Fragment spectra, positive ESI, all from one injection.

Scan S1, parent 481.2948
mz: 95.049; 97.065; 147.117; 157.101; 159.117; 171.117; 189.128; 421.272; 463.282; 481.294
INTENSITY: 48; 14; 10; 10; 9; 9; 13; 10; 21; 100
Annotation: Tentative composition C30H41O5+. A better scan would help confirm this. RT 4.3 min.
Annotated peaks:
- m/z 481.294 C30H41O5+ precursor
- m/z 189.128 C13H17O+
- m/z 171.117 C13H15+
- m/z 159.117 C12H15+
- m/z 157.101 C12H13+
- m/z 147.117 C11H15+
- m/z 97.065 C6H9O+
- m/z 95.049 C6H7O+

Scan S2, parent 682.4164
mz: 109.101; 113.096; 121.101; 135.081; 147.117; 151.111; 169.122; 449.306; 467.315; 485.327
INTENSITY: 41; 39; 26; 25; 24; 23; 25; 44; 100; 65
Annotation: Likely formula C36H56O11 ([M+NH4]+, ion C36H60NO11+). RT 3.7 min.
Annotated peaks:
- m/z 485.327 C30H45O5+
- m/z 169.122 C10H17O2+
- m/z 151.111 C10H15O+
- m/z 147.117 C11H15+
- m/z 135.081 C9H11O+
- m/z 113.096 C7H13O+
- m/z 109.101 C8H13+
Chance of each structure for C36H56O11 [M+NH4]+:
- C=C(C)CCC(=O)C(C)(O)C1C(O)CC2(C)C3CC=C4C(CC(O)C(OC5OC(CO)C(O)C(O)C5O)C4(C)C)C3(C)C(=O)CC12C: 0.14
- CC(=CCCC(C)(O)C1C(O)CC2(C)C3CC=C4C(CC(OC5OC(CO)C(O)C(O)C5O)C(=O)C4(C)C)C3(C)C(=O)CC12C)CO: 0.05
- CC(=CCCC(C)(O)C1C(O)CC2(C)C3C=CC4C(CC(OC5OC(CO)C(O)C(O)C5O)C(=O)C4(C)C)C3(C)C(=O)CC12C)CO: 0.03
- something else: 0.78

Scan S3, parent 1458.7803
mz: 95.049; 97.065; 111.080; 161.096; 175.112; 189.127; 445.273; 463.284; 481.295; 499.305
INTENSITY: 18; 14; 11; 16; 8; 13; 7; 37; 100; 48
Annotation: Tentatively Cucurbitacin B 2-O-beta-D-glucoside, CC(=O)OC(C)(C)C=CC(=O)C(C)(O)C1C(O)CC2(C)C3CC=C4C(CC(OC5OC(CO)C(O)C(O)C5O)C(=O)C4(C)C)C3(C)C(=O)CC12C or a related isomer (C38H56O13, [2M+NH4]+). Class: Steroids and steroid derivatives. This ion alone may not settle the call. RT 3.7 min.
Annotated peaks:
- m/z 499.305 C30H43O6+
- m/z 481.295 C30H41O5+
- m/z 463.284 C30H39O4+
- m/z 445.273 C30H37O3+
- m/z 189.127 C13H17O+
- m/z 175.112 C12H15O+
- m/z 161.096 C11H13O+
- m/z 111.080 C7H11O+
- m/z 97.065 C6H9O+
- m/z 95.049 C6H7O+

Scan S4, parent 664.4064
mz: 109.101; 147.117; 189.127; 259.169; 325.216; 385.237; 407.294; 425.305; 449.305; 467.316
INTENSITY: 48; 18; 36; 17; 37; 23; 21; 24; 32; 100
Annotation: Likely formula C36H54O10 ([M+NH4]+, ion C36H58NO10+). RT 4.1 min.
Annotated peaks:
- m/z 467.316 C30H43O4+
- m/z 425.305 C28H41O3+
- m/z 407.294 C28H39O2+
- m/z 385.237 C24H33O4+
- m/z 325.216 C22H29O2+
- m/z 259.169 C17H23O2+
- m/z 189.127 C13H17O+
- m/z 147.117 C11H15+
- m/z 109.101 C8H13+
Chance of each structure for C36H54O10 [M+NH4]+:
- CC(C)=CC1CC(C)(O)C2C(CC3(C)C4CC=C5C(CC(OC6OC(CO)C(O)C(O)C6O)C(=O)C5(C)C)C4(C)C(=O)CC23C)O1 (in silico): 0.12
- something else: 0.88

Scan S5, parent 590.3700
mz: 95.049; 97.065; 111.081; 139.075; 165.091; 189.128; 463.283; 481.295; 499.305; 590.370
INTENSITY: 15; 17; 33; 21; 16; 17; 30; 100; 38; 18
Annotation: [M+NH4]+ of C33H48O8; best candidate, uncertain: CCC(=O)OC(C)(C)C=CC(=O)C(C)(O)C1C(O)CC2(C)C3CC=C4C(CC(O)C(=O)C4(C)C)C3(C)C(=O)CC12C. Class: Steroids and steroid derivatives. RT 4.4 min.
Annotated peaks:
- m/z 590.370 C33H52NO8+ precursor
- m/z 499.305 C30H43O6+
- m/z 481.295 C30H41O5+
- m/z 463.283 C30H39O4+
- m/z 189.128 C13H17O+
- m/z 165.091 C10H13O2+
- m/z 139.075 C8H11O2+
- m/z 111.081 C7H11O+
- m/z 97.065 C6H9O+
- m/z 95.049 C6H7O+
Chance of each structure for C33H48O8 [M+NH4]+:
- CCC(=O)OC(C)(C)C=CC(=O)C(C)(O)C1C(O)CC2(C)C3CC=C4C(CC(O)C(=O)C4(C)C)C3(C)C(=O)CC12C: 0.62
- something else: 0.38

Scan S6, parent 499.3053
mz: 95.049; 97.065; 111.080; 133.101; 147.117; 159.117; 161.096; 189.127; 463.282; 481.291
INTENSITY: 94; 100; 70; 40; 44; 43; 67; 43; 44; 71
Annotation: [M+H]+ of C30H42O6; best candidate, uncertain: C=C(C)C=CC(=O)C(C)(O)C1C(O)CC2(C)C3CC=C4C(CC(O)C(=O)C4(C)C)C3(C)C(=O)CC12C. Class: Steroids and steroid derivatives. RT 4.3 min.
Annotated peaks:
- m/z 463.282 C30H39O4+
- m/z 189.127 C13H17O+
- m/z 161.096 C11H13O+
- m/z 159.117 C12H15+
- m/z 147.117 C11H15+
- m/z 133.101 C10H13+
- m/z 111.080 C7H11O+
- m/z 97.065 C6H9O+
- m/z 95.049 C6H7O+
Chance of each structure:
- C=C(C)C=CC(=O)C(C)(O)C1C(O)CC2(C)C3CC=C4C(CC(O)C(=O)C4(C)C)C3(C)C(=O)CC12C as [M+H]+: 0.55
- Cucurbitacin D, CC(C)(O)C=CC(=O)C(C)(O)C1C(O)CC2(C)C3CC=C4C(CC(O)C(=O)C4(C)C)C3(C)C(=O)CC12C as [M+H-H2O]+: 0.15
- something else: 0.30

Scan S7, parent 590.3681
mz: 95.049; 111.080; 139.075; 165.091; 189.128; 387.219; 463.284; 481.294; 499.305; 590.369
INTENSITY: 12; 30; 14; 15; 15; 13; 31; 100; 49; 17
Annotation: [M+NH4]+ of C33H48O8; best candidate, uncertain: CCC(=O)OC(C)(C)C=CC(=O)C(C)(O)C1C(O)CC2(C)C3CC=C4C(CC(O)C(=O)C4(C)C)C3(C)C(=O)CC12C. RT 4.5 min.
Annotated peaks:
- m/z 590.369 C33H52NO8+ precursor
- m/z 499.305 C30H43O6+
- m/z 481.294 C30H41O5+
- m/z 463.284 C30H39O4+
- m/z 189.128 C13H17O+
- m/z 165.091 C10H13O2+
- m/z 139.075 C8H11O2+
- m/z 111.080 C7H11O+
- m/z 95.049 C6H7O+
Chance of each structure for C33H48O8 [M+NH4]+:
- CCC(=O)OC(C)(C)C=CC(=O)C(C)(O)C1C(O)CC2(C)C3CC=C4C(CC(O)C(=O)C4(C)C)C3(C)C(=O)CC12C: 0.62
- something else: 0.38

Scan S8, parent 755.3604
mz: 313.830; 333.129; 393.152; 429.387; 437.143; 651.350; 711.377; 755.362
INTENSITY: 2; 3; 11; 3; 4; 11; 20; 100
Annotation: Likely formula C39H56O13 ([M+Na]+, ion C39H56NaO13+). A better scan would help confirm this. RT 4.4 min.
Annotated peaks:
- m/z 755.362 C39H56NaO13+ precursor
- m/z 393.152 C18H26NaO8+
- m/z 333.129 C25H17O+

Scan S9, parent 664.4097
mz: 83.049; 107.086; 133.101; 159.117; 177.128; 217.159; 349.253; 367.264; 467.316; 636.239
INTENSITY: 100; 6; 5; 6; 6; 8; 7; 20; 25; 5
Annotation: Tentative composition C36H58NO10+. RT 4.3 min.
Annotated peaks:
- m/z 467.316 C30H43O4+
- m/z 367.264 C25H35O2+
- m/z 349.253 C25H33O+
- m/z 217.159 C15H21O+
- m/z 177.128 C12H17O+
- m/z 159.117 C12H15+
- m/z 133.101 C10H13+
- m/z 107.086 C8H11+
- m/z 83.049 C5H7O+

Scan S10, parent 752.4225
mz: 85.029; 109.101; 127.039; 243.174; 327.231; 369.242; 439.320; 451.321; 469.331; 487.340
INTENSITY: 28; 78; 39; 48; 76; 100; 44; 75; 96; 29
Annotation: Likely formula C39H58O13 ([M+NH4]+, ion C39H62NO13+). Class: Steroids and steroid derivatives. A better scan would help confirm this. RT 3.9 min.
Annotated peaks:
- m/z 487.340 C30H47O5+
- m/z 469.331 C30H45O4+
- m/z 451.321 C30H43O3+
- m/z 439.320 C29H43O3+
- m/z 369.242 C24H33O3+
- m/z 327.231 C22H31O2+
- m/z 243.174 C17H23O+
- m/z 127.039 C6H7O3+
- m/z 109.101 C8H13+
- m/z 85.029 C4H5O2+

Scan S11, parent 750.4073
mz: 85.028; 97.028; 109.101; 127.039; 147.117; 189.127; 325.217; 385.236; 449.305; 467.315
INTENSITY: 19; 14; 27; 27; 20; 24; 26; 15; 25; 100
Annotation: Likely formula C39H56O13 ([M+NH4]+, ion C39H60NO13+). RT 4.3 min.
Annotated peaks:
- m/z 467.315 C30H43O4+
- m/z 449.305 C30H41O3+
- m/z 385.236 C24H33O4+
- m/z 325.217 C22H29O2+
- m/z 189.127 C13H17O+
- m/z 147.117 C11H15+
- m/z 127.039 C6H7O3+
- m/z 109.101 C8H13+
- m/z 97.028 C5H5O2+
- m/z 85.028 C4H5O2+
Chance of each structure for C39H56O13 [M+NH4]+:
- CC(C)=CC1CC(C)(O)C2C(CC3(C)C4CC=C5C(CC(OC6OC(COC(=O)CC(=O)O)C(O)C(O)C6O)C(=O)C5(C)C)C4(C)C(=O)CC23C)O1 (in silico): 0.17
- something else: 0.83

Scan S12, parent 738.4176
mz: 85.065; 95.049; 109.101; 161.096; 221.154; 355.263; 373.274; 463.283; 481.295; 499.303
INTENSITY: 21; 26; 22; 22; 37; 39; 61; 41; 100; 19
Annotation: By mass alone: 109.101 C8H13+, 95.049 C6H7O+, 85.065 C5H9O+. Candidate ion formulas, none certain: C35H65NO13P+ 0.11. RT 3.9 min.

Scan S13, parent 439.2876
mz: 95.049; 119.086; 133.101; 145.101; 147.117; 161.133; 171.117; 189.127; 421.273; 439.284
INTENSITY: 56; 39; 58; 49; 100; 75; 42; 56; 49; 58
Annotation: By mass alone: 171.117 C13H15+, 161.133 C12H17+, 147.117 C11H15+, 145.101 C11H13+, 133.101 C10H13+, 119.086 C9H11+, 95.049 C6H7O+. RT 4.4 min.

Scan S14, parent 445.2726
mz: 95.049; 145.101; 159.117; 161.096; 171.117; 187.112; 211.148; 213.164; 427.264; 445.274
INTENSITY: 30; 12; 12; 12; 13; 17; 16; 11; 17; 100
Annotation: Tentative composition C30H37O3+. This ion alone may not settle the call. RT 3.7 min.
Annotated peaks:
- m/z 445.274 C30H37O3+ precursor
- m/z 427.264 C30H35O2+
- m/z 213.164 C16H21+
- m/z 211.148 C16H19+
- m/z 187.112 C13H15O+
- m/z 171.117 C13H15+
- m/z 161.096 C11H13O+
- m/z 159.117 C12H15+
- m/z 145.101 C11H13+
- m/z 95.049 C6H7O+

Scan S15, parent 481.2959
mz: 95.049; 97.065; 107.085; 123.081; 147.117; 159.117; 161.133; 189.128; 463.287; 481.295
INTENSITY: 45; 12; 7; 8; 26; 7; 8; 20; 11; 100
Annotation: Tentatively Cucurbitacin D, CC(C)(O)C=CC(=O)C(C)(O)C1C(O)CC2(C)C3CC=C4C(CC(O)C(=O)C4(C)C)C3(C)C(=O)CC12C or a related isomer (C30H44O7, [M+H-2H2O]+). RT 3.8 min.
Annotated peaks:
- m/z 481.295 C30H41O5+ precursor
- m/z 189.128 C13H17O+
- m/z 161.133 C12H17+
- m/z 159.117 C12H15+
- m/z 147.117 C11H15+
- m/z 123.081 C8H11O+
- m/z 107.085 C8H11+
- m/z 97.065 C6H9O+
- m/z 95.049 C6H7O+
Chance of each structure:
- C=C(C)C=CC(=O)C(C)(O)C1C(O)CC2(C)C3CC=C4C(CC(O)C(=O)C4(C)C)C3(C)C(=O)CC12C as [M+H-H2O]+: 0.15
- Cucurbitacin D, CC(C)(O)C=CC(=O)C(C)(O)C1C(O)CC2(C)C3CC=C4C(CC(O)C(=O)C4(C)C)C3(C)C(=O)CC12C as [M+H-2H2O]+: 0.08
- something else: 0.77

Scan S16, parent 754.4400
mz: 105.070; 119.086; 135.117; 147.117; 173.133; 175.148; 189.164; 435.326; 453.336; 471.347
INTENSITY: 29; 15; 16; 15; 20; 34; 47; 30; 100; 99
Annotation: Tentative composition C39H64NO13+. RT 4.1 min.
Annotated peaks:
- m/z 471.347 C30H47O4+
- m/z 453.336 C30H45O3+
- m/z 435.326 C30H43O2+
- m/z 189.164 C14H21+
- m/z 175.148 C13H19+
- m/z 173.133 C13H17+
- m/z 147.117 C11H15+
- m/z 135.117 C10H15+
- m/z 119.086 C9H11+
- m/z 105.070 C8H9+

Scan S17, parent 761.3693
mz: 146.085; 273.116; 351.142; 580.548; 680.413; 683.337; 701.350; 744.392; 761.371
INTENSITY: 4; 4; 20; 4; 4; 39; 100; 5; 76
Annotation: Tentative composition C38H58NaO14+. This ion alone may not settle the call. RT 3.7 min.
Annotated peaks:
- m/z 761.371 C38H58NaO14+ precursor
- m/z 701.350 C36H54NaO12+
- m/z 351.142 C16H24NaO7+

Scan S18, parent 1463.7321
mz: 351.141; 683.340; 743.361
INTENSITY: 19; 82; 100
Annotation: Tentative composition C76H112NaO26+. Some main peaks are unassigned, so the spectrum may be mixed. RT 3.7 min.

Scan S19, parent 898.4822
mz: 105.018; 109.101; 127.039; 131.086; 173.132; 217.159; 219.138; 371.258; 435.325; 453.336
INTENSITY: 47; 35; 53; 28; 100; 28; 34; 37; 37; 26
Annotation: Tentative composition C45H72NO17+. This ion alone may not settle the call. RT 3.6 min.
Annotated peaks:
- m/z 453.336 C30H45O3+
- m/z 435.325 C30H43O2+
- m/z 371.258 C24H35O3+
- m/z 219.138 C14H19O2+
- m/z 217.159 C15H21O+
- m/z 173.132 C13H17+
- m/z 131.086 C10H11+
- m/z 127.039 C6H7O3+
- m/z 109.101 C8H13+
- m/z 105.018 C3H5O4+

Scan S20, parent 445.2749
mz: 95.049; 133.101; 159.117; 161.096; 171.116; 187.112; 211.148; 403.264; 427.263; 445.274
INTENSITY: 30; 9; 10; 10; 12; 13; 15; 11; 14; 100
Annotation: Tentative composition C30H37O3+. This ion alone may not settle the call. RT 3.7 min.
Annotated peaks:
- m/z 445.274 C30H37O3+ precursor
- m/z 427.263 C30H35O2+
- m/z 403.264 C28H35O2+
- m/z 211.148 C16H19+
- m/z 187.112 C13H15O+
- m/z 171.116 C13H15+
- m/z 161.096 C11H13O+
- m/z 159.117 C12H15+
- m/z 133.101 C10H13+
- m/z 95.049 C6H7O+

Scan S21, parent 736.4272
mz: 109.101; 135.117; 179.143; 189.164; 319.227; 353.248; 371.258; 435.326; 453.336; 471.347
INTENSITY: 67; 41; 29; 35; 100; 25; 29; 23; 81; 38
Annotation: Likely formula C39H58O12 ([M+NH4]+, ion C39H62NO12+). RT 4.2 min.
Annotated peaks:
- m/z 471.347 C30H47O4+
- m/z 453.336 C30H45O3+
- m/z 435.326 C30H43O2+
- m/z 371.258 C24H35O3+
- m/z 353.248 C24H33O2+
- m/z 319.227 C20H31O3+
- m/z 189.164 C14H21+
- m/z 179.143 C12H19O+
- m/z 135.117 C10H15+
- m/z 109.101 C8H13+

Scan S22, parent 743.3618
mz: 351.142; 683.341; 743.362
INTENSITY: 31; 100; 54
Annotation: Likely Cucurbitacin B 2-O-beta-D-glucoside, CC(=O)OC(C)(C)C=CC(=O)C(C)(O)C1C(O)CC2(C)C3CC=C4C(CC(OC5OC(CO)C(O)C(O)C5O)C(=O)C4(C)C)C3(C)C(=O)CC12C or a close isomer (C38H56O13, [M+Na]+). Class: Steroids and steroid derivatives. RT 3.7 min.
Annotated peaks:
- m/z 743.362 C38H56NaO13+ precursor
- m/z 683.341 C36H52NaO11+
- m/z 351.142 C16H24NaO7+
Chance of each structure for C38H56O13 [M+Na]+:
- Cucurbitacin B 2-O-beta-D-glucoside, CC(=O)OC(C)(C)C=CC(=O)C(C)(O)C1C(O)CC2(C)C3CC=C4C(CC(OC5OC(CO)C(O)C(O)C5O)C(=O)C4(C)C)C3(C)C(=O)CC12C: 0.49
- CC(=O)OC(C)(C)C=CC(=O)C(C)(O)C1C(OC2OC(CO)C(O)C(O)C2O)CC2(C)C3CC=C4C(CC(O)C(=O)C4(C)C)C3(C)C(=O)CC12C: 0.05
- CC(=O)OC(C)(C)C=CC(=O)C(C)(O)C1C(O)CC2(C)C3CC=C4C(CC5OC6OC(CO)C(O)C(O)C6OC5(O)C4(C)C)C3(C)C(=O)CC12C: 0.05
- something else: 0.41

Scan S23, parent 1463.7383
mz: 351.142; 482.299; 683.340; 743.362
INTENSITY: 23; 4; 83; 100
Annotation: Tentative composition C76H112NaO26+. Some main peaks are unassigned, so the spectrum may be mixed. RT 3.7 min.

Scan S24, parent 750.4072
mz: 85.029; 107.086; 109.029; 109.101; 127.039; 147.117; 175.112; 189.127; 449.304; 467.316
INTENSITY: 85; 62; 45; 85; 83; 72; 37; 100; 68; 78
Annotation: Likely formula C39H56O13 ([M+NH4]+, ion C39H60NO13+). RT 4.0 min.
Annotated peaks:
- m/z 467.316 C30H43O4+
- m/z 449.304 C30H41O3+
- m/z 189.127 C13H17O+
- m/z 175.112 C12H15O+
- m/z 147.117 C11H15+
- m/z 127.039 C6H7O3+
- m/z 109.101 C8H13+
- m/z 109.029 C6H5O2+
- m/z 107.086 C8H11+
- m/z 85.029 C4H5O2+
Chance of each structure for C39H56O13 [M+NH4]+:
- CC(C)=CC1CC(C)(O)C2C(CC3(C)C4CC=C5C(CC(OC6OC(COC(=O)CC(=O)O)C(O)C(O)C6O)C(=O)C5(C)C)C4(C)C(=O)CC23C)O1 (in silico): 0.22
- something else: 0.78

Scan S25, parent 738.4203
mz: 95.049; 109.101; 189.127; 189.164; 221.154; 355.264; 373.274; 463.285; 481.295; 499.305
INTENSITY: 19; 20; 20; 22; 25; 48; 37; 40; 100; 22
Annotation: By mass alone: 109.101 C8H13+, 95.049 C6H7O+. Candidate ion formulas, none certain: C42H60NO10+ 0.22. RT 3.8 min.

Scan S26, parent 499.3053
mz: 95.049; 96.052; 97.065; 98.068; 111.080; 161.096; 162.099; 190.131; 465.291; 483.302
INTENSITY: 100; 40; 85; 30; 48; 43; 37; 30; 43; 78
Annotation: Likely formula C30H42O6 ([M+H]+, ion C30H43O6+). Class: Steroids and steroid derivatives. RT 3.7 min.
Annotated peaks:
- m/z 161.096 C11H13O+
- m/z 111.080 C7H11O+
- m/z 97.065 C6H9O+
- m/z 95.049 C6H7O+
Chance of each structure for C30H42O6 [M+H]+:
- C=C(C)C=CC(=O)C(C)(O)C1C(O)CC2(C)C3CC=C4C(CC(O)C(=O)C4(C)C)C3(C)C(=O)CC12C: 0.14
- something else: 0.86

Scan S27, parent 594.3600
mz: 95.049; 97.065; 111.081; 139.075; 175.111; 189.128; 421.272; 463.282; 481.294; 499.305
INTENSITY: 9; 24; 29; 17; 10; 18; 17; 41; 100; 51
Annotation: By mass alone: 111.081 C7H11O+, 97.065 C6H9O+, 95.049 C6H7O+. Candidate ion formulas, none certain: C30H53NNaO9+ 0.12. RT 4.4 min.

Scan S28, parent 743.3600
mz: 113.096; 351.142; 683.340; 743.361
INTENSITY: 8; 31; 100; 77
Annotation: Likely Cucurbitacin B 2-O-beta-D-glucoside, CC(=O)OC(C)(C)C=CC(=O)C(C)(O)C1C(O)CC2(C)C3CC=C4C(CC(OC5OC(CO)C(O)C(O)C5O)C(=O)C4(C)C)C3(C)C(=O)CC12C or a close isomer (C38H56O13, [M+Na]+). Class: Steroids and steroid derivatives. RT 3.5 min.
Annotated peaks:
- m/z 743.361 C38H56NaO13+ precursor
- m/z 683.340 C36H52NaO11+
- m/z 351.142 C16H24NaO7+
- m/z 113.096 C7H13O+
Chance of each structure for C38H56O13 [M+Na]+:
- Cucurbitacin B 2-O-beta-D-glucoside, CC(=O)OC(C)(C)C=CC(=O)C(C)(O)C1C(O)CC2(C)C3CC=C4C(CC(OC5OC(CO)C(O)C(O)C5O)C(=O)C4(C)C)C3(C)C(=O)CC12C: 0.48
- CC(=O)OC(C)(C)C=CC(=O)C(C)(O)C1C(OC2OC(CO)C(O)C(O)C2O)CC2(C)C3CC=C4C(CC(O)C(=O)C4(C)C)C3(C)C(=O)CC12C: 0.05
- CC(=O)OC(C)(C)C=CC(=O)C(C)(O)C1C(O)CC2(C)C3CC=C4C(CC5OC6OC(CO)C(O)C(O)C6OC5(O)C4(C)C)C3(C)C(=O)CC12C: 0.05
- something else: 0.42

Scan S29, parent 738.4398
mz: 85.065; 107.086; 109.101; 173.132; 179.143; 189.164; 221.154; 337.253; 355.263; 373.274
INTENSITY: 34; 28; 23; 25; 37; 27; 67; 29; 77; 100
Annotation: By mass alone: 173.132 C13H17+, 109.101 C8H13+, 107.086 C8H11+, 85.065 C5H9O+. RT 4.3 min.

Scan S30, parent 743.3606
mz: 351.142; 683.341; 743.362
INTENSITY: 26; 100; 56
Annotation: Likely Cucurbitacin B 2-O-beta-D-glucoside, CC(=O)OC(C)(C)C=CC(=O)C(C)(O)C1C(O)CC2(C)C3CC=C4C(CC(OC5OC(CO)C(O)C(O)C5O)C(=O)C4(C)C)C3(C)C(=O)CC12C or a close isomer (C38H56O13, [M+Na]+). RT 3.6 min.
Annotated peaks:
- m/z 743.362 C38H56NaO13+ precursor
- m/z 683.341 C36H52NaO11+
- m/z 351.142 C16H24NaO7+
Chance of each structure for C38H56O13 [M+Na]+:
- Cucurbitacin B 2-O-beta-D-glucoside, CC(=O)OC(C)(C)C=CC(=O)C(C)(O)C1C(O)CC2(C)C3CC=C4C(CC(OC5OC(CO)C(O)C(O)C5O)C(=O)C4(C)C)C3(C)C(=O)CC12C: 0.49
- CC(=O)OC(C)(C)C=CC(=O)C(C)(O)C1C(OC2OC(CO)C(O)C(O)C2O)CC2(C)C3CC=C4C(CC(O)C(=O)C4(C)C)C3(C)C(=O)CC12C: 0.05
- CC(=O)OC(C)(C)C=CC(=O)C(C)(O)C1C(O)CC2(C)C3CC=C4C(CC5OC6OC(CO)C(O)C(O)C6OC5(O)C4(C)C)C3(C)C(=O)CC12C: 0.05
- something else: 0.41

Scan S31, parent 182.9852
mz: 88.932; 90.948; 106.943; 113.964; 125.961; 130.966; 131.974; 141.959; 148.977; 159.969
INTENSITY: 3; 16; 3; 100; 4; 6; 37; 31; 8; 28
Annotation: Likely inorganic or metal-containing ion. RT 4.3 min.

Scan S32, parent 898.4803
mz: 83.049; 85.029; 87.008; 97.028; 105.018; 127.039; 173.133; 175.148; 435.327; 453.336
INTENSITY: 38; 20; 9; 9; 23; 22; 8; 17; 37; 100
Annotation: Likely formula C45H68O17 ([M+NH4]+, ion C45H72NO17+). RT 4.0 min.
Annotated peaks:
- m/z 453.336 C30H45O3+
- m/z 435.327 C30H43O2+
- m/z 175.148 C13H19+
- m/z 173.133 C13H17+
- m/z 127.039 C6H7O3+
- m/z 105.018 C3H5O4+
- m/z 97.028 C5H5O2+
- m/z 87.008 C3H3O3+
- m/z 85.029 C4H5O2+
- m/z 83.049 C5H7O+

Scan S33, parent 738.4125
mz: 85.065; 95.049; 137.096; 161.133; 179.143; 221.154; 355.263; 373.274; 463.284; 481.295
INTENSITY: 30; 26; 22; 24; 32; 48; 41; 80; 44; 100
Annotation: By mass alone: 161.133 C12H17+, 95.049 C6H7O+, 85.065 C5H9O+. RT 3.9 min.

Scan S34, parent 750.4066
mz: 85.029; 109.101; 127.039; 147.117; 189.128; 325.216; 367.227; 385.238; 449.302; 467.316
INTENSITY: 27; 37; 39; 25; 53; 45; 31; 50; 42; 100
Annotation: Tentative composition C39H60NO13+. RT 4.3 min.
Annotated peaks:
- m/z 467.316 C30H43O4+
- m/z 385.238 C24H33O4+
- m/z 367.227 C24H31O3+
- m/z 325.216 C22H29O2+
- m/z 189.128 C13H17O+
- m/z 147.117 C11H15+
- m/z 127.039 C6H7O3+
- m/z 109.101 C8H13+
- m/z 85.029 C4H5O2+

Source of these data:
Organism: Cucumis melo
Acquired on: Q Exactive
Run details: time: 5 days; treatment: Bacillus velezensis FZB42; material: root, start section
Dataset: bacterized roots
Tags: Bacterized melon roots
Repository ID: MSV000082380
